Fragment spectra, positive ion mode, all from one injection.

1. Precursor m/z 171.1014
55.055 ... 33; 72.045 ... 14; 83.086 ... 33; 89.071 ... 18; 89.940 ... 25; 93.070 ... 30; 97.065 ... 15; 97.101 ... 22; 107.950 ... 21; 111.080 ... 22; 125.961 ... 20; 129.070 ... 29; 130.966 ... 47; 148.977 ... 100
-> C9H15O3+; most likely C9H14O3 as [M+H]+. No structure assigned. It comes off at 6.6 min.

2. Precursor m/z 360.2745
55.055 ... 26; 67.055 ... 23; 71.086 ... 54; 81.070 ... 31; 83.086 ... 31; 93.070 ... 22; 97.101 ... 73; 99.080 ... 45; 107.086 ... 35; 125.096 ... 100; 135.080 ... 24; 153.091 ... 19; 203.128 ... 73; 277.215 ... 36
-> C19H38NO5+; most likely C19H34O5 as [M+NH4]+. No structure assigned. Estimated probability 0.88. It comes off at 6.6 min.
Structure candidates for C19H34O5 [M+NH4]+, most likely first: 10-nonanoyloxy-10-oxodecanoic acid, CCCCCCCCC(=O)OC(=O)CCCCCCCCC(=O)O: 8%; 9-decanoyloxy-9-oxononanoic acid, CCCCCCCCCC(=O)OC(=O)CCCCCCCC(=O)O: 4%; other: 88%
Peaks: 55.055 C4H7+; 67.055 C5H7+; 71.086 C5H11+; 81.070 C6H9+; 83.086 C6H11+; 93.070 C7H9+; 97.101 C7H13+; 99.080 C6H11O+; 107.086 C8H11+; 125.096 C8H13O+; 135.080 C9H11O+; 153.091 C9H13O2+; 203.128 C10H19O4+ (loss of C9H19NO); 277.215 C18H29O2+ (loss of CH9NO3)

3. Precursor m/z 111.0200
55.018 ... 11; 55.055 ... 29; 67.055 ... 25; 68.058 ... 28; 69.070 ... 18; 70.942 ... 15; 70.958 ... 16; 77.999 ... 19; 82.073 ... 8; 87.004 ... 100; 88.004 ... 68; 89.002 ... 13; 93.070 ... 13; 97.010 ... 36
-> Small ions: 55.018 C3H3O+. It comes off at 6.6 min.

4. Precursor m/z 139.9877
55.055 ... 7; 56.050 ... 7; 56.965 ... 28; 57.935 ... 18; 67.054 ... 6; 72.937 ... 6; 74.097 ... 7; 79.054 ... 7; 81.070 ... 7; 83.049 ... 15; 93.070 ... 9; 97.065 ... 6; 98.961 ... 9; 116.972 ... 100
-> Likely inorganic or metal-containing ion. A better scan would help confirm this. Estimated probability 0.78. It comes off at 6.6 min.

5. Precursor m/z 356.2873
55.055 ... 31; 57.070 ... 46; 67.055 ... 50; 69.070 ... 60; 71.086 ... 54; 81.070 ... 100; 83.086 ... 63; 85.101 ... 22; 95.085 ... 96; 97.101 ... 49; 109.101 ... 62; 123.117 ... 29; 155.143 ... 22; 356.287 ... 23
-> Likely the lipid MG 18:2 (C21H38O4, [M+H]+). What was isolated is the M+1 isotope of that ion. Estimated probability 0.79. It comes off at 6.7 min.

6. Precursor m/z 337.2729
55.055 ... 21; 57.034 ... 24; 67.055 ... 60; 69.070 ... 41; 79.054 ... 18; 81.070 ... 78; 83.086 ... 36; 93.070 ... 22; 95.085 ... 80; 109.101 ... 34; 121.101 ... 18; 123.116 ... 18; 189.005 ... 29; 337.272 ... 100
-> A weak lead: MG 18:2, C21H38O4, [M+H-H2O]+. Estimated probability 0.69. It comes off at 6.7 min.
Peaks: 55.055 C4H7+; 57.034 C3H5O+; 67.055 C5H7+; 69.070 C5H9+; 79.054 C6H7+; 81.070 C6H9+; 83.086 C6H11+; 93.070 C7H9+; 95.085 C7H11+; 109.101 C8H13+; 121.101 C9H13+; 123.116 C9H15+; 337.272 precursor

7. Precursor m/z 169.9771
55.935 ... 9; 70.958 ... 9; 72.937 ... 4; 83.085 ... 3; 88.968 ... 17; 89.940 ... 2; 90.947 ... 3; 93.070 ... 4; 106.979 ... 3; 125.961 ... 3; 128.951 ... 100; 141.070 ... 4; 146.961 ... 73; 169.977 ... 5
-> Likely inorganic or metal-containing ion. Estimated probability 0.80. It comes off at 6.7 min.

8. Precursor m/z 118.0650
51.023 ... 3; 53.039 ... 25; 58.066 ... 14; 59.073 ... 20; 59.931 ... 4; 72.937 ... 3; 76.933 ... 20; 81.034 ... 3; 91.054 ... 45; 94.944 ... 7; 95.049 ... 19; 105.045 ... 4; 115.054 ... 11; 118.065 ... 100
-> Ion formula C8H8N+; adduct and structure open. It comes off at 6.7 min.

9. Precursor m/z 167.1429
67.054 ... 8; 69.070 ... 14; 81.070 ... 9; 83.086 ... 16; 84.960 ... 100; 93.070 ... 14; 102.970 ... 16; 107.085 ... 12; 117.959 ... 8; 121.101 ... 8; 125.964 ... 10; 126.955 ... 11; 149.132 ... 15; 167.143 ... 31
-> Ion formula C11H19O+; adduct and structure open. Much of the strong signal is not assigned to this ion. It comes off at 6.7 min.

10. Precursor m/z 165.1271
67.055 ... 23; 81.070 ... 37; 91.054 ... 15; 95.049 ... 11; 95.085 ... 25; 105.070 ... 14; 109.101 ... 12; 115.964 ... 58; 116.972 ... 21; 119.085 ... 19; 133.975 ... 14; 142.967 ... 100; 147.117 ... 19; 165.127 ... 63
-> Ion formula C11H17O+; adduct and structure open. It comes off at 6.7 min.

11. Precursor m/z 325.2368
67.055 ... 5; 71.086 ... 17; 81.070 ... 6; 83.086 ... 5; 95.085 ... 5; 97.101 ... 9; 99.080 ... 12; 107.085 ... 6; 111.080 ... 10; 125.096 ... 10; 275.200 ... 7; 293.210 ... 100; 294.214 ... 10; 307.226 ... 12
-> A weak lead: FA 18:3;O2 methyl ester, C19H32O4, [M+H]+. Estimated probability 0.66. It comes off at 6.8 min.
Peaks: 67.055 C5H7+; 71.086 C5H11+; 81.070 C6H9+; 83.086 C6H11+; 95.085 C7H11+; 97.101 C7H13+; 99.080 C6H11O+; 107.085 C8H11+; 111.080 C7H11O+; 125.096 C8H13O+; 275.200 C18H27O2+ (loss of CH6O2); 293.210 C18H29O3+ (loss of CH4O); 307.226 C19H31O3+ (loss of H2O)

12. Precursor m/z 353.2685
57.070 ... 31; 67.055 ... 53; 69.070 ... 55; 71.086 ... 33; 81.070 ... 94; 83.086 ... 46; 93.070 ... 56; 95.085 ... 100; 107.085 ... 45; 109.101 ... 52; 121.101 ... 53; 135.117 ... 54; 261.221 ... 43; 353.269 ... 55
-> A weak lead: MG 18:3, C21H36O4, [M+H]+. Estimated probability 0.56. It comes off at 6.8 min.
Peaks: 57.070 C4H9+; 67.055 C5H7+; 69.070 C5H9+; 71.086 C5H11+; 81.070 C6H9+; 83.086 C6H11+; 93.070 C7H9+; 95.085 C7H11+; 107.085 C8H11+; 109.101 C8H13+; 121.101 C9H13+; 135.117 C10H15+; 261.221 C18H29O+ (loss of C3H8O3); 353.269 precursor

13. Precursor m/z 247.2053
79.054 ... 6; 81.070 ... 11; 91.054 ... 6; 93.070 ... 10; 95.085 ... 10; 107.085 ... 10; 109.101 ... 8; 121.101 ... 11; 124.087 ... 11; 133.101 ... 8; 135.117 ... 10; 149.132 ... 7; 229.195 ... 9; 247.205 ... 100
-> Ion formula C17H27O+; adduct and structure open. Estimated probability 1.00. It comes off at 6.8 min.
Peaks: 79.054 C6H7+ (loss of C11H20O); 81.070 C6H9+ (loss of C11H18O); 91.054 C7H7+ (loss of C10H20O); 93.070 C7H9+ (loss of C10H18O); 95.085 C7H11+ (loss of C10H16O); 107.085 C8H11+ (loss of C9H16O); 109.101 C8H13+ (loss of C9H14O); 121.101 C9H13+ (loss of C8H14O); 133.101 C10H13+ (loss of C7H14O); 135.117 C10H15+ (loss of C7H12O); 149.132 C11H17+ (loss of C6H10O); 229.195 C17H25+ (loss of H2O); 247.205 precursor

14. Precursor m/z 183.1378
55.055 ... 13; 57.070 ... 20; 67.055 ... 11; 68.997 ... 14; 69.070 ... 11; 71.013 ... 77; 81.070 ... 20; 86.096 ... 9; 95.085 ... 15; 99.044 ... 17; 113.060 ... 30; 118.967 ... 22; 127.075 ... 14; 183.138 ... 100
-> Neutral losses: C4H8 to 127.075. Small ions: 127.075 C7H11O2+, 113.060 C6H9O2+, 99.044 C5H7O2+, 95.085 C7H11+, 81.070 C6H9+, 71.013 C3H3O2+, 69.070 C5H9+, 67.055 C5H7+, 57.070 C4H9+, 55.055 C4H7+. It comes off at 6.8 min.

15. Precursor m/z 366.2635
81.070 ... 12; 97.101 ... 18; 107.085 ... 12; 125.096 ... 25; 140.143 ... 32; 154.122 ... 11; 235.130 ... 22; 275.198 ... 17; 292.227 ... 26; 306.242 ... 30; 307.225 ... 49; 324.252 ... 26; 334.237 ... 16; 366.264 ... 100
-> Ion formula C21H36NO4+; adduct and structure open. Estimated probability 0.99. It comes off at 6.8 min.
Peaks: 81.070 C6H9+; 97.101 C7H13+; 107.085 C8H11+; 125.096 C8H13O+; 140.143 C9H18N+; 154.122 C9H16NO+; 292.227 C18H30NO2+ (loss of C3H6O2); 306.242 C19H32NO2+ (loss of C2H4O2); 324.252 C19H34NO3+ (loss of C2H2O); 334.237 C20H32NO3+ (loss of CH4O); 366.264 precursor

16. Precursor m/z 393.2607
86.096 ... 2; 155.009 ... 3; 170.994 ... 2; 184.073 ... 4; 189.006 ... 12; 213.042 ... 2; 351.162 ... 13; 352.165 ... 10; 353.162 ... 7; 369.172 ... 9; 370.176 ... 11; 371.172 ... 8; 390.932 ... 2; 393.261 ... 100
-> Small ions: 86.096 C5H12N+. It comes off at 6.8 min.

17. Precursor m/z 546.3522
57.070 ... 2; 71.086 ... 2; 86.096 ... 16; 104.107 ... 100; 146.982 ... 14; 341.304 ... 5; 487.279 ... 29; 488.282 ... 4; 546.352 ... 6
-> C26H54NNaO7P+; most likely C26H54NO7P as [M+Na]+. No structure assigned. Class: Glycerophospholipids. Estimated probability 0.98. It comes off at 6.8 min.
Peaks: 86.096 C5H12N+; 104.107 C5H14NO+; 146.982 C2H5NaO4P+; 341.304 C21H41O3+; 487.279 C23H45NaO7P+ (loss of C3H9N); 546.352 precursor

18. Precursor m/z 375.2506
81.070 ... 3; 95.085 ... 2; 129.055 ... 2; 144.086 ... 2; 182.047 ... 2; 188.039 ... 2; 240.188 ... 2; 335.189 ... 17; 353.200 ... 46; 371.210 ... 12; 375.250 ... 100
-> Ion formula C21H36NaO4+; adduct and structure open. This ion alone may not settle the call. It comes off at 6.9 min.

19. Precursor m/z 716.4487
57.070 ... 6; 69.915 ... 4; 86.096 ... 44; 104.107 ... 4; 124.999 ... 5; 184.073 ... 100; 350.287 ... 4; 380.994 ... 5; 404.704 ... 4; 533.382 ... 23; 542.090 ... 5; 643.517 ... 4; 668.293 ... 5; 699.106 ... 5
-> Tentative formulas, best first: C37H67NO10P+ (68% of fragment height). Small ions: 86.096 C5H12N+, 57.070 C4H9+. It comes off at 6.9 min.

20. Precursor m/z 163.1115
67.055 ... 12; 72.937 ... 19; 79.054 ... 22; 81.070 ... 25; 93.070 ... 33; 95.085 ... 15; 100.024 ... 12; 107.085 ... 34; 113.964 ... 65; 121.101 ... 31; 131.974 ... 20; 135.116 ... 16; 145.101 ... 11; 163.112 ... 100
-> Ion formula probably C11H15O+. Estimated probability 0.79. It comes off at 6.9 min.
Structure candidates for C11H16O2 [M+H-H2O]+, most likely first: Dihydroactinidiolide, CC1(C)CCCC2(C)OC(=O)C=C12: 14%; other: 86%
Peaks: 67.055 C5H7+ (loss of C6H8O); 79.054 C6H7+ (loss of C5H8O); 81.070 C6H9+ (loss of C5H6O); 93.070 C7H9+ (loss of C4H6O); 95.085 C7H11+ (loss of C4H4O); 107.085 C8H11+ (loss of C3H4O); 121.101 C9H13+ (loss of C2H2O); 135.116 C10H15+ (loss of CO); 145.101 C11H13+ (loss of H2O); 163.112 precursor

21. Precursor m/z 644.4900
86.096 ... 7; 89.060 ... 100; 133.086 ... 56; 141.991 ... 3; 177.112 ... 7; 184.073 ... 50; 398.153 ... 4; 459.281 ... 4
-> Small ions: 133.086 C6H13O3+, 89.060 C4H9O2+, 86.096 C5H12N+. Commonly read as 133.086 (polyethylene glycol unit), 89.060 (polyethylene glycol unit), though other structures fit. It comes off at 6.9 min.

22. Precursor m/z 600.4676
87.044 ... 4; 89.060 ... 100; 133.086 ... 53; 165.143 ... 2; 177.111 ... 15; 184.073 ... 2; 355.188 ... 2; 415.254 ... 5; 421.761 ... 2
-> Likely Polidocanol, CCCCCCCCCCCCOCCOCCOCCOCCOCCOCCOCCOCCOCCO or a close isomer (C30H62O10, [M+NH4]+). Estimated probability 0.87. It comes off at 6.9 min.
Structure candidates for C30H62O10 [M+NH4]+, most likely first: Polidocanol, CCCCCCCCCCCCOCCOCCOCCOCCOCCOCCOCCOCCOCCO: 87%; other: 13%
Peaks: 89.060 C4H9O2+; 133.086 C6H13O3+; 177.111 C8H17O4+; 415.254 C18H39O10+ (loss of C12H27N)

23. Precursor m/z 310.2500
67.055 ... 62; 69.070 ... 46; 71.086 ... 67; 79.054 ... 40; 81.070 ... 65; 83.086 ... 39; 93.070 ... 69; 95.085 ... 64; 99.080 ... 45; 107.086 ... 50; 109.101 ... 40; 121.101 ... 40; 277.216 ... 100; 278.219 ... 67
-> Small ions: 121.101 C9H13+, 109.101 C8H13+, 107.086 C8H11+, 99.080 C6H11O+, 95.085 C7H11+, 93.070 C7H9+, 83.086 C6H11+, 81.070 C6H9+, 79.054 C6H7+, 71.086 C5H11+, 69.070 C5H9+, 67.055 C5H7+. It comes off at 6.9 min.

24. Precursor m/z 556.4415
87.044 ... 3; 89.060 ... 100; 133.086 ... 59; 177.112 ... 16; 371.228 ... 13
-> Likely Octaethylene glycol monododecyl ether, CCCCCCCCCCCCOCCOCCOCCOCCOCCOCCOCCOCCO or a close isomer (C28H58O9, [M+NH4]+). Estimated probability 0.75. It comes off at 6.9 min.
Structure candidates for C28H58O9 [M+NH4]+, most likely first: Octaethylene glycol monododecyl ether, CCCCCCCCCCCCOCCOCCOCCOCCOCCOCCOCCOCCO: 75%; other: 25%
Peaks: 89.060 C4H9O2+; 133.086 C6H13O3+; 177.112 C8H17O4+; 371.228 C16H35O9+ (loss of C12H27N)

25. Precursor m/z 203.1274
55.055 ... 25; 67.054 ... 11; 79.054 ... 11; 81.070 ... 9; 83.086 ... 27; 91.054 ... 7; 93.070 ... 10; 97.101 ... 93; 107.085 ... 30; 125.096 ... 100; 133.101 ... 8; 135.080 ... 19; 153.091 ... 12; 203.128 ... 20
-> Tentatively COC(=O)CCCCCCCC(=O)O (C10H18O4, [M+H]+). Estimated probability 0.65. It comes off at 7.0 min.
Structure candidates for C10H18O4 [M+H]+, most likely first: COC(=O)CCCCCCCC(=O)O: 65%; Sebacic acid, O=C(O)CCCCCCCCC(=O)O: 9%; other: 26%
Peaks: 55.055 C4H7+ (loss of C6H12O4); 67.054 C5H7+ (loss of C5H12O4); 79.054 C6H7+ (loss of C4H12O4); 81.070 C6H9+ (loss of C4H10O4); 83.086 C6H11+ (loss of C4H8O4); 91.054 C7H7+ (loss of C3H12O4); 93.070 C7H9+ (loss of C3H10O4); 97.101 C7H13+ (loss of C3H6O4); 107.085 C8H11+ (loss of C2H8O4); 125.096 C8H13O+ (loss of C2H6O3); 135.080 C9H11O+ (loss of CH8O3); 153.091 C9H13O2+ (loss of CH6O2); 203.128 precursor

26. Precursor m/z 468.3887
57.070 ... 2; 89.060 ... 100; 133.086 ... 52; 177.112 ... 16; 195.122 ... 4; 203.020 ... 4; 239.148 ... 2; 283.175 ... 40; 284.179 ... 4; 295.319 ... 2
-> C24H54NO7+; most likely C24H50O7 as [M+NH4]+. No structure assigned. Estimated probability 0.81. It comes off at 7.0 min.
Structure candidates for C24H50O7 [M+NH4]+, most likely first: Hexaethylene glycol monododecyl ether, CCCCCCCCCCCCOCCOCCOCCOCCOCCOCCO: 19%; CCCCCCCCCCC(C)OCCOCCOCCOCCOCCOCCO (in silico): 6%; CCCCCCCC(CCCC)OCCOCCOCCOCCOCCOCCO: 6%; CCCCCCCCCC(CC)OCCOCCOCCOCCOCCOCCO (in silico): 3%; other: 66%
Peaks: 195.122 C8H19O5+; 283.175 C12H27O7+ (loss of C12H27N)

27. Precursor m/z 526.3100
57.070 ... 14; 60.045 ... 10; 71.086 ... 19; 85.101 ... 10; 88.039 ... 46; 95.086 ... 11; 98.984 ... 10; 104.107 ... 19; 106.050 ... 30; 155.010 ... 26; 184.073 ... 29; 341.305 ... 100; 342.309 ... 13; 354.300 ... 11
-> Small ions: 106.050 C3H8NO3+, 104.107 C5H14NO+, 95.086 C7H11+, 88.039 C3H6NO2+, 85.101 C6H13+, 71.086 C5H11+, 60.045 C2H6NO+, 57.070 C4H9+. Commonly read as 104.107 (choline), though other structures fit. It comes off at 7.0 min.

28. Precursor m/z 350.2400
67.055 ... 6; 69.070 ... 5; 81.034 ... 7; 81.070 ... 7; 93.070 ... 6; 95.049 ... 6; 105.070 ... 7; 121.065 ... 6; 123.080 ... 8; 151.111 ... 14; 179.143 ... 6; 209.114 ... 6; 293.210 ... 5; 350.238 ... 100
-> Small ions: 151.111 C10H15O+, 123.080 C8H11O+, 121.065 C8H9O+, 105.070 C8H9+, 95.049 C6H7O+, 93.070 C7H9+, 81.070 C6H9+, 81.034 C5H5O+, 69.070 C5H9+, 67.055 C5H7+. It comes off at 7.0 min.

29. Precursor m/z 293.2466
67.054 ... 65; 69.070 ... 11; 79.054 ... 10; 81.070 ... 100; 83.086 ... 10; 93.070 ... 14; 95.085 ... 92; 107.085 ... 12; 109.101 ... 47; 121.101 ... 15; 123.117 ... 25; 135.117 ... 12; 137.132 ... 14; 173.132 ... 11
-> A weak lead: FA 18:3 methyl ester, C19H32O2, [M+H]+. Estimated probability 0.59. It comes off at 7.0 min.
Peaks: 67.054 C5H7+; 69.070 C5H9+; 79.054 C6H7+; 81.070 C6H9+; 83.086 C6H11+; 93.070 C7H9+; 95.085 C7H11+ (loss of C12H22O2); 107.085 C8H11+ (loss of C11H22O2); 109.101 C8H13+ (loss of C11H20O2); 121.101 C9H13+ (loss of C10H20O2); 123.117 C9H15+ (loss of C10H18O2); 135.117 C10H15+ (loss of C9H18O2); 137.132 C10H17+ (loss of C9H16O2)

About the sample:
Source: Mus musculus
Instrument: Q Exactive
Preparation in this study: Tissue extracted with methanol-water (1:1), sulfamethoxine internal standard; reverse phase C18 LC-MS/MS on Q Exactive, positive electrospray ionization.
This injection: material: kidney; extract: methanol-water (1:1); sex: female; method: C18 reverse phase, positive ESI, Q Exactive
Title: ABX 3D Mouse Plates 17-21
Keywords: Antibiotics, mouse models
Repository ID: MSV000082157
